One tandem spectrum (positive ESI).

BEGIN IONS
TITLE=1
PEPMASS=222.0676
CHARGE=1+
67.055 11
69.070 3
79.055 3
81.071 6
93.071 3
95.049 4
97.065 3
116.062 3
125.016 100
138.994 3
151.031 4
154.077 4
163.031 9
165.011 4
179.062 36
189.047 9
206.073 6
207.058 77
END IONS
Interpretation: Mass differences fit HNCO to 179.062. Fragments: 179.062 C11H12Cl+, 125.016 C7H6Cl+. Best ion formula, uncertain: C12H13ClNO+. (p = 0.54). Retention time: 6 s.

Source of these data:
Organism or sample type: Mus musculus
MS platform: Q Exactive Plus
Method: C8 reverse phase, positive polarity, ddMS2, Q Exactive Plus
Health: influenza
Treatment: influenza A virus infection
Material: lung tissue
Extract: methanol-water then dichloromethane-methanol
Latitude and longitude as deposited: 35.19 N, 97.44 W
Project: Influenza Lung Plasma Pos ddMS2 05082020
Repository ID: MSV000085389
